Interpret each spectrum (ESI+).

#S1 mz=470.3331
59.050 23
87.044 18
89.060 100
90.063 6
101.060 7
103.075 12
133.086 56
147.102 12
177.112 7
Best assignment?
Ion C22H48NO9+, likely [M+NH4]+ of C22H44O9; structure open. Estimated probability 0.86. Retention 3.8 min.
Chance of each structure for C22H44O9 [M+NH4]+: C=CCOCCOCCOCCOCCOCCOCCOCCOCCOC(C)C 0.16; not listed 0.84
Peak assignments: 177.112: C8H17O4+; 147.102: C7H15O3+; 133.086: C6H13O3+; 103.075: C5H11O2+; 101.060: C5H9O2+; 89.060: C4H9O2+; 87.044: C4H7O2+; 59.050: C3H7O+

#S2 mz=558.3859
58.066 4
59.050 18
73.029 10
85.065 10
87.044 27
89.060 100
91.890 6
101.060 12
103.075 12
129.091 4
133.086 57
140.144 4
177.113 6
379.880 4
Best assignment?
Ion C26H56NO11+, likely [M+NH4]+ of C26H52O11; structure open. A better scan would help confirm this. Estimated probability 0.80. Retention 3.8 min.
Peak assignments: 177.113: C8H17O4+; 133.086: C6H13O3+; 129.091: C7H13O2+; 103.075: C5H11O2+; 101.060: C5H9O2+; 89.060: C4H9O2+; 87.044: C4H7O2+; 85.065: C5H9O+; 73.029: C3H5O2+; 59.050: C3H7O+

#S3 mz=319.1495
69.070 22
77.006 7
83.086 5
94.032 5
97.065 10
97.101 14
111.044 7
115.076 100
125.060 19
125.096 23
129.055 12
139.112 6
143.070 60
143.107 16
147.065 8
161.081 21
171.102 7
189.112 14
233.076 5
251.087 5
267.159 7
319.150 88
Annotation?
Tentative formulas, best first: C13H23N2O7+, score 0.16. By mass alone: 171.102 C9H15O3+, 161.081 C7H13O4+, 147.065 C6H11O4+, 143.107 C8H15O2+, 143.070 C7H11O3+, 139.112 C9H15O+, 129.055 C6H9O3+, 125.096 C8H13O+, 125.060 C7H9O2+, 115.076 C6H11O2+, 111.044 C6H7O2+, 97.101 C7H13+, 97.065 C6H9O+, 83.086 C6H11+, 69.070 C5H9+. Retention 3.8 min.

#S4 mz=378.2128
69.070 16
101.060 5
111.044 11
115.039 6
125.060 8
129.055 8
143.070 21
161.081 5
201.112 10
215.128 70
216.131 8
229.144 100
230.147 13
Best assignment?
Ion C17H32NO8+, likely [M+NH4]+ of C17H28O8; structure open. Class: Carboxylic acids and derivatives. Estimated probability 0.99. Retention 3.7 min.
Chance of each structure for C17H28O8 [M+NH4]+: CC(C)(COC(=O)CCCCC(=O)O)COC(=O)CCCCC(=O)O 0.30; 6-[3-(5-carboxypentanoyloxy)pentoxy]-6-oxohexanoic acid, CCC(CCOC(=O)CCCCC(=O)O)OC(=O)CCCCC(=O)O 0.05; 6-[2-(5-carboxypentanoyloxy)pentoxy]-6-oxohexanoic acid, CCCC(COC(=O)CCCCC(=O)O)OC(=O)CCCCC(=O)O 0.03; not listed 0.62
Peak assignments: 229.144: C12H21O4+; 215.128: C11H19O4+; 201.112: C10H17O4+; 161.081: C7H13O4+; 143.070: C7H11O3+; 129.055: C6H9O3+; 125.060: C7H9O2+; 115.039: C5H7O3+; 111.044: C6H7O2+; 101.060: C5H9O2+; 69.070: C5H9+

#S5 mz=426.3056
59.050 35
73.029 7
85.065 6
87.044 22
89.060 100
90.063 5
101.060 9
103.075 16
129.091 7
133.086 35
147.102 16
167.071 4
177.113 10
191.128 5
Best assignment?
Ion C20H44NO8+, likely [M+NH4]+ of C20H40O8; structure open. Estimated probability 0.74. Retention 3.8 min.
Peak assignments: 191.128: C9H19O4+; 177.113: C8H17O4+; 167.071: C9H11O3+; 147.102: C7H15O3+; 133.086: C6H13O3+; 129.091: C7H13O2+; 103.075: C5H11O2+; 101.060: C5H9O2+; 89.060: C4H9O2+; 87.044: C4H7O2+; 85.065: C5H9O+; 73.029: C3H5O2+; 59.050: C3H7O+

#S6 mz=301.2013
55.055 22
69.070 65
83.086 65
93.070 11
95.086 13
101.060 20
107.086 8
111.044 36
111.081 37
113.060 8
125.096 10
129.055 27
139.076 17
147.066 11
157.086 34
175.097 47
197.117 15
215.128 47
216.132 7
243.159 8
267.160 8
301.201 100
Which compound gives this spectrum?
Best ion formula, uncertain: C16H29O5+. Estimated probability 0.74. Retention 3.7 min.
Peak assignments: 301.201: C16H29O5+ precursor; 267.160: C15H23O4+ (CH6O lost); 243.159: C13H23O4+ (C3H6O lost); 215.128: C11H19O4+ (C5H10O lost); 197.117: C11H17O3+; 175.097: C8H15O4+; 157.086: C8H13O3+; 147.066: C6H11O4+; 139.076: C8H11O2+; 129.055: C6H9O3+; 125.096: C8H13O+; 113.060: C6H9O2+; 111.081: C7H11O+; 111.044: C6H7O2+; 107.086: C8H11+; 101.060: C5H9O2+; 95.086: C7H11+; 93.070: C7H9+; 83.086: C6H11+; 69.070: C5H9+; 55.055: C4H7+

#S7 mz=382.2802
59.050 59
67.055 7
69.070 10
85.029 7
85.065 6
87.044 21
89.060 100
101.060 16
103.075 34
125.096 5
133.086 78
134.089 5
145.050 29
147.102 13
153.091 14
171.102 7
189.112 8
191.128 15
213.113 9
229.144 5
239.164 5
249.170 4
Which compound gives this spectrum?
Best ion formula, uncertain: C18H40NO7+. Estimated probability 0.66. Retention 3.8 min.
Peak assignments: 249.170: C12H25O5+; 191.128: C9H19O4+; 189.112: C9H17O4+; 171.102: C9H15O3+; 153.091: C9H13O2+; 147.102: C7H15O3+; 145.050: C6H9O4+; 133.086: C6H13O3+; 125.096: C8H13O+; 103.075: C5H11O2+; 101.060: C5H9O2+; 89.060: C4H9O2+; 87.044: C4H7O2+; 85.065: C5H9O+; 85.029: C4H5O2+; 69.070: C5H9+; 67.055: C5H7+; 59.050: C3H7O+

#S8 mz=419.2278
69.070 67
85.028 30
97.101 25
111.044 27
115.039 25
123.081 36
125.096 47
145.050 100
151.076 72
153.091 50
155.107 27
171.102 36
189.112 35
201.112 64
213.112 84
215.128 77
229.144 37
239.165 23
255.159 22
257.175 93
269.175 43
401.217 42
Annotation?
Ion C20H35O9+, likely [M+H]+ of C20H34O9; structure open. Estimated probability 0.72. Retention 3.8 min.
Peak assignments: 401.217: C20H33O8+ (H2O lost); 269.175: C15H25O4+; 257.175: C14H25O4+; 255.159: C14H23O4+; 239.165: C14H23O3+; 229.144: C12H21O4+; 215.128: C11H19O4+; 213.112: C11H17O4+; 201.112: C10H17O4+; 189.112: C9H17O4+; 171.102: C9H15O3+; 155.107: C9H15O2+; 153.091: C9H13O2+; 151.076: C9H11O2+; 145.050: C6H9O4+; 125.096: C8H13O+; 123.081: C8H11O+; 115.039: C5H7O3+; 111.044: C6H7O2+; 97.101: C7H13+; 85.028: C4H5O2+; 69.070: C5H9+

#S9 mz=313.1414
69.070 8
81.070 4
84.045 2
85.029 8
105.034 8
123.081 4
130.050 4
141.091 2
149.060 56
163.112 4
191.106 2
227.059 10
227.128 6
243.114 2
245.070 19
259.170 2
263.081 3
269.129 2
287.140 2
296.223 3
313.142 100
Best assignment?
Ion C14H26KO5+, likely [M+K]+ of C14H26O5; structure open. This ion alone may not settle the call. Estimated probability 0.88. Retention 3.7 min.
Peak assignments: 313.142: C14H26KO5+ precursor; 227.128: C12H19O4+ (C2H7KO lost); 191.106: C12H15O2+; 163.112: C11H15O+; 149.060: C9H9O2+; 141.091: C8H13O2+; 123.081: C8H11O+; 105.034: C7H5O+; 85.029: C4H5O2+; 81.070: C6H9+; 69.070: C5H9+

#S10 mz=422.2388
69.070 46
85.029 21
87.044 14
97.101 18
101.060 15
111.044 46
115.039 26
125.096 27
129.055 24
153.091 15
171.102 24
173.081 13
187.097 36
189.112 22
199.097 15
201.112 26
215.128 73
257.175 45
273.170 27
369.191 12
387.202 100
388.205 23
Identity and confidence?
Ion C19H36NO9+, likely [M+NH4]+ of C19H32O9; structure open. Estimated probability 0.89. Retention 3.7 min.
Peak assignments: 387.202: C19H31O8+ (H2O + NH3 lost); 369.191: C19H29O7+ (2 H2O + NH3 lost); 273.170: C14H25O5+; 257.175: C14H25O4+; 215.128: C11H19O4+; 201.112: C10H17O4+; 199.097: C10H15O4+; 189.112: C9H17O4+; 187.097: C9H15O4+; 173.081: C8H13O4+; 171.102: C9H15O3+; 153.091: C9H13O2+; 129.055: C6H9O3+; 125.096: C8H13O+; 115.039: C5H7O3+; 111.044: C6H7O2+; 101.060: C5H9O2+; 97.101: C7H13+; 87.044: C4H7O2+; 85.029: C4H5O2+; 69.070: C5H9+

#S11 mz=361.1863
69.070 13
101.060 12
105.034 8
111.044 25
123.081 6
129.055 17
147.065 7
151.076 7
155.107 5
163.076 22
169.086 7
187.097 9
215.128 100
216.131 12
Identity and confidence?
Best ion formula, uncertain: C17H29O8+. Estimated probability 0.51. Retention 3.6 min.
Chance of each structure for C17H28O8 [M+H]+: CC(C)(COC(=O)CCCCC(=O)O)COC(=O)CCCCC(=O)O 0.15; not listed 0.85
Peak assignments: 215.128: C11H19O4+; 187.097: C9H15O4+; 169.086: C9H13O3+; 163.076: C10H11O2+; 155.107: C9H15O2+; 151.076: C9H11O2+; 147.065: C6H11O4+; 129.055: C6H9O3+; 123.081: C8H11O+; 111.044: C6H7O2+; 105.034: C7H5O+; 101.060: C5H9O2+; 69.070: C5H9+

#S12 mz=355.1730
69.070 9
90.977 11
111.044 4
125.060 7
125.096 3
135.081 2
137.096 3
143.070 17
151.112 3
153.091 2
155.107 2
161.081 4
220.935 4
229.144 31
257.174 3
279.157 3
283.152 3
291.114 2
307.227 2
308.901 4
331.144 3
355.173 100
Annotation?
Best ion formula, uncertain: C16H28NaO7+. Estimated probability 0.61. Retention 3.8 min.
Peak assignments: 355.173: C16H28NaO7+ precursor; 283.152: C13H24NaO5+ (C3H4O2 lost); 279.157: C14H24NaO4+ (C2H4O3 lost); 257.174: C14H25O4+ (C2H3NaO3 lost); 229.144: C12H21O4+; 161.081: C7H13O4+; 155.107: C9H15O2+; 153.091: C9H13O2+; 151.112: C10H15O+; 143.070: C7H11O3+; 137.096: C9H13O+; 135.081: C9H11O+; 125.096: C8H13O+; 125.060: C7H9O2+; 111.044: C6H7O2+; 69.070: C5H9+

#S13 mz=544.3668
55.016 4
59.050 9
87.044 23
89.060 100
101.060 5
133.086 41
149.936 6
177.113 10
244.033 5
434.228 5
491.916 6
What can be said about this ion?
Tentative formulas, best first: C29H54NO6S+, score 0.78. If C29H54NO6S+: assigned ions: 101.060 C5H9O2+, 87.044 C4H7O2+, 59.050 C3H7O+. Retention 3.6 min.

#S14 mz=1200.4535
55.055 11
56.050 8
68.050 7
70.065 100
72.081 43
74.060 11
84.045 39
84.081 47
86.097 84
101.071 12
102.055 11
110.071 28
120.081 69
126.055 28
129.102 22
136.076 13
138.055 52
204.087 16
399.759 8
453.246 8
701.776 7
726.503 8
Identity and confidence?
By mass alone: 138.055 C7H8NO2+, 136.076 C8H10NO+, 129.102 C6H13N2O+, 126.055 C6H8NO2+, 120.081 C8H10N+, 110.071 C5H8N3+, 102.055 C4H8NO2+, 101.071 C4H9N2O+, 86.097 C5H12N+, 84.081 C5H10N+, 84.045 C4H6NO+, 74.060 C3H8NO+, 72.081 C4H10N+, 70.065 C4H8N+, 68.050 C4H6N+, 56.050 C3H6N+, 55.055 C4H7+. Commonly read as 120.081 (phenylalanine immonium), 110.071 (histidine immonium), 86.097 (leucine or isoleucine immonium), though other structures fit. Retention 3.8 min.

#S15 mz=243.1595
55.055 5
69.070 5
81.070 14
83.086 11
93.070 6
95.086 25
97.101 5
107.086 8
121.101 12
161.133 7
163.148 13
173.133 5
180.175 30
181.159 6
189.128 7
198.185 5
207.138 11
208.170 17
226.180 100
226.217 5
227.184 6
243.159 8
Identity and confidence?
Ion formula C13H23O4+; adduct and structure open. A better scan would help confirm this. Some main peaks are unassigned, so the spectrum may be mixed. Retention 3.6 min.

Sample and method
Organism: Mus musculus
Instrument: Q Exactive
Material: serum
Method: C18 positive mode DDA Q Exactive
Dataset: Maternal Infant Mouse Antibiotics
Tags: antibiotics, milk
